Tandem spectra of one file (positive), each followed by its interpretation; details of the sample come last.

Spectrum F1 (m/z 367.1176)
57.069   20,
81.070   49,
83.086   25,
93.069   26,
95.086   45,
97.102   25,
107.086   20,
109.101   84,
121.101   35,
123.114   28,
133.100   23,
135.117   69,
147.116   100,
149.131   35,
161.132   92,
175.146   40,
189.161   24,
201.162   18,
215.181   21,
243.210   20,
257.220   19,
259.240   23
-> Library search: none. Tentative formulas, best first: C21H19O6+ (70% of fragment height). If right, neutral C21H18O6, [M+H]+. If C21H19O6+: main product ions: 133.100 C10H13+, 121.101 C9H13+, 107.086 C8H11+, 95.086 C7H11+, 93.069 C7H9+, 83.086 C6H11+, 81.070 C6H9+, 57.069 C4H9+. RT 13.0 min.

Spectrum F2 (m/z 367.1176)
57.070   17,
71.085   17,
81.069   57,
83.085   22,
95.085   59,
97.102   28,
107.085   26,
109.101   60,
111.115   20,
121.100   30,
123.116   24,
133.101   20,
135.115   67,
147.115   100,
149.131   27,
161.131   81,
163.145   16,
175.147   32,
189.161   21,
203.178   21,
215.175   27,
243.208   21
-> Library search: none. No confident formula. By mass alone: 161.131 C12H17+, 133.101 C10H13+, 123.116 C9H15+, 109.101 C8H13+, 107.085 C8H11+, 97.102 C7H13+, 95.085 C7H11+, 83.085 C6H11+, 81.069 C6H9+, 71.085 C5H11+, 57.070 C4H9+. RT 13.1 min.

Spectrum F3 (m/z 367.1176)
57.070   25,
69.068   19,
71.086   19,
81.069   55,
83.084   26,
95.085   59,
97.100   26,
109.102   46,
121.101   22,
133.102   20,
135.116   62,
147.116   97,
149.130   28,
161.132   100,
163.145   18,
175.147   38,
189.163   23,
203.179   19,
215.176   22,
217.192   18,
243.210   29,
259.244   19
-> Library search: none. Tentative formulas, best first: C21H19O6+ (59% of fragment height). If C21H19O6+: peaks explained: 121.101 C9H13+, 95.085 C7H11+, 83.084 C6H11+, 81.069 C6H9+, 57.070 C4H9+. RT 13.4 min.

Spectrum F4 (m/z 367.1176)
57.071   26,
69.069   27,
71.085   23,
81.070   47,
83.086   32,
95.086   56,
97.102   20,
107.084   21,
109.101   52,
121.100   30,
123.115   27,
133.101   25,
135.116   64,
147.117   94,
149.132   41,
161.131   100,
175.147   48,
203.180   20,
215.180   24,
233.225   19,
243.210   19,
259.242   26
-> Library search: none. Tentative formulas, best first: C21H19O6+ (77% of fragment height). If C21H19O6+: main product ions: 133.101 C10H13+, 121.100 C9H13+, 95.086 C7H11+, 83.086 C6H11+, 81.070 C6H9+, 71.085 C5H11+, 69.069 C5H9+, 57.071 C4H9+. RT 12.9 min.

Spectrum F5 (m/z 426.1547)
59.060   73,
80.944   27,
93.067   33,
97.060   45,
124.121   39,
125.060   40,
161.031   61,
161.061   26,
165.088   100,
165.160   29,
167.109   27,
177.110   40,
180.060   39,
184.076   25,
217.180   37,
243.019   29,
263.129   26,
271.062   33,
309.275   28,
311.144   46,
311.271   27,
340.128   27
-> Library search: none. No confident formula. By mass alone: 125.060 C7H9O2+, 59.060 C2H7N2+. RT 12.8 min.

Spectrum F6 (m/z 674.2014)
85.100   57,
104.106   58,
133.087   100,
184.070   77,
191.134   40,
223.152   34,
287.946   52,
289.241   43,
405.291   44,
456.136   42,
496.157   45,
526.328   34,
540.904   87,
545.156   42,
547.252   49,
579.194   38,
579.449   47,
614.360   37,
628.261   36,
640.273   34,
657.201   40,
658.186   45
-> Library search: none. No confident formula. Mass differences fit C5H7NO3 to 545.156. By mass alone: 85.100 C6H13+. RT 13.0 min.

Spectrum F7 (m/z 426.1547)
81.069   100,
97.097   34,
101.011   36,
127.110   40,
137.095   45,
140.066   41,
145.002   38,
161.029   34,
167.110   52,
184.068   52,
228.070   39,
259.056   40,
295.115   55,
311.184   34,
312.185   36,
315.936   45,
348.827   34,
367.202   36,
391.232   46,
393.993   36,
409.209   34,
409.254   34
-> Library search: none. No confident formula. By mass alone: 81.069 C6H9+. RT 12.7 min.

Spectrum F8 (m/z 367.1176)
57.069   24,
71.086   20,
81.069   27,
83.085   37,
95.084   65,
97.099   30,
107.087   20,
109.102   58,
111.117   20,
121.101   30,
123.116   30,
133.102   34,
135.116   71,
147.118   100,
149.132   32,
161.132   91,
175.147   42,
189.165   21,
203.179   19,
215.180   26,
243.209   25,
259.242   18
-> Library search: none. No confident formula. By mass alone: 161.132 C12H17+, 149.132 C11H17+, 135.116 C10H15+, 133.102 C10H13+, 123.116 C9H15+, 121.101 C9H13+, 111.117 C8H15+, 83.085 C6H11+, 71.086 C5H11+, 57.069 C4H9+. RT 12.8 min.

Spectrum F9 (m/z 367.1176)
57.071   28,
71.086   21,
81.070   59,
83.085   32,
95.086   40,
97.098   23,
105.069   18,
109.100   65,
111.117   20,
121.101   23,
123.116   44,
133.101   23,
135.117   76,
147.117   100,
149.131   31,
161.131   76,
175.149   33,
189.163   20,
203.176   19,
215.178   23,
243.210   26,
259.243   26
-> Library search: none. No confident formula. By mass alone: 147.117 C11H15+, 135.117 C10H15+, 133.101 C10H13+, 123.116 C9H15+, 121.101 C9H13+, 111.117 C8H15+, 109.100 C8H13+, 105.069 C8H9+, 95.086 C7H11+, 83.085 C6H11+, 81.070 C6H9+, 57.071 C4H9+. RT 13.3 min.

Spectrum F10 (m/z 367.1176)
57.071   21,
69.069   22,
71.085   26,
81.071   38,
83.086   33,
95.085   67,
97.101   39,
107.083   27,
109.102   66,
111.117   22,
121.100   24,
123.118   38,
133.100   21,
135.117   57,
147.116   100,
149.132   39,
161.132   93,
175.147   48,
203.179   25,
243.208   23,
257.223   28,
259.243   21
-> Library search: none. Tentative formulas, best first: C21H19O6+ (75% of fragment height); C13H23N2O8S+ (75% of fragment height). If C21H19O6+: assigned ions: 133.100 C10H13+, 121.100 C9H13+, 95.085 C7H11+, 83.086 C6H11+, 81.071 C6H9+, 71.085 C5H11+, 69.069 C5H9+. RT 13.1 min.

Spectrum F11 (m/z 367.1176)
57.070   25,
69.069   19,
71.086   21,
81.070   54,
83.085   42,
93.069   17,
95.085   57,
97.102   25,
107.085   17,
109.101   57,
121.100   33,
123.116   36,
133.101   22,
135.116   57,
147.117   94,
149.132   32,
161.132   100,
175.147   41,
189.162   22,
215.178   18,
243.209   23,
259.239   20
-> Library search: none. Tentative formulas, best first: C21H19O6+ (85% of fragment height). If C21H19O6+: fragments: 133.101 C10H13+, 121.100 C9H13+, 107.085 C8H11+, 95.085 C7H11+, 93.069 C7H9+, 83.085 C6H11+, 81.070 C6H9+, 71.086 C5H11+, 69.069 C5H9+, 57.070 C4H9+. RT 12.7 min.

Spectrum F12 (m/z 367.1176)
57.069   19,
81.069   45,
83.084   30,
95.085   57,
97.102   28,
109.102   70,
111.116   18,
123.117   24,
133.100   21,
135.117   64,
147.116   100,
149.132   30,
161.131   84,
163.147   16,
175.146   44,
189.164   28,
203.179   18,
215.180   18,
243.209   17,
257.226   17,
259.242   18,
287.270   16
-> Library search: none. No confident formula. By mass alone: 149.132 C11H17+, 147.116 C11H15+, 135.117 C10H15+, 123.117 C9H15+, 111.116 C8H15+, 95.085 C7H11+, 81.069 C6H9+, 57.069 C4H9+. RT 13.2 min.

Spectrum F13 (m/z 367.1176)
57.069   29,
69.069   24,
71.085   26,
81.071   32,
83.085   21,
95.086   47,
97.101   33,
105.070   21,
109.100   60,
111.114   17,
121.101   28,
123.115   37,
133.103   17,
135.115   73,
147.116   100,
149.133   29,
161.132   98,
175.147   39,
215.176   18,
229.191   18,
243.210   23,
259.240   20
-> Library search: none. No confident formula. By mass alone: 161.132 C12H17+, 149.133 C11H17+, 147.116 C11H15+, 121.101 C9H13+, 109.100 C8H13+, 105.070 C8H9+, 97.101 C7H13+, 83.085 C6H11+, 71.085 C5H11+, 69.069 C5H9+, 57.069 C4H9+. RT 12.8 min.

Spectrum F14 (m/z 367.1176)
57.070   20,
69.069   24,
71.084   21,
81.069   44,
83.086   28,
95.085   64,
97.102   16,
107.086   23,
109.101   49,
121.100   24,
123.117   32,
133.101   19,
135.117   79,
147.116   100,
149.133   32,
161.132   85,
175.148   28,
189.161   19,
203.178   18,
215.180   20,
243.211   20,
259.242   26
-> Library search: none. Tentative formulas, best first: C21H19O6+ (80% of fragment height). If C21H19O6+: main product ions: 133.101 C10H13+, 121.100 C9H13+, 107.086 C8H11+, 95.085 C7H11+, 83.086 C6H11+, 81.069 C6H9+, 71.084 C5H11+, 69.069 C5H9+, 57.070 C4H9+. RT 13.2 min.

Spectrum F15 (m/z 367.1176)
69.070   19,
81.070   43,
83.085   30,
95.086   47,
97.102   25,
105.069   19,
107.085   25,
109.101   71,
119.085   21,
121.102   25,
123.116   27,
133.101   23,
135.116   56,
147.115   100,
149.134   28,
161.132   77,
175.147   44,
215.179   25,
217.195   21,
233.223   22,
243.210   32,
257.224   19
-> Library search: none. No confident formula. By mass alone: 161.132 C12H17+, 135.116 C10H15+, 133.101 C10H13+, 123.116 C9H15+, 119.085 C9H11+, 109.101 C8H13+, 107.085 C8H11+, 105.069 C8H9+, 97.102 C7H13+, 95.086 C7H11+, 83.085 C6H11+, 81.070 C6H9+, 69.070 C5H9+. RT 13.3 min.

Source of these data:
Species: Homo sapiens
Instrument: 6520 Quadrupole Time-of-Flight LC/MS
Preparation in this study: Curcumin incubated with human liver microsomes in vitro; analysed by LC-QTOF MS on an Agilent 6520.
Study design: In vitro metabolism of curcumin by human liver microsomes, analysed by LC-MS to detect curcumin metabolites.
Setting: in vitro incubation
Material: human liver microsomes
Treatment: curcumin
Project: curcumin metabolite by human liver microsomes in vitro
Tags: curcumin, metabolite
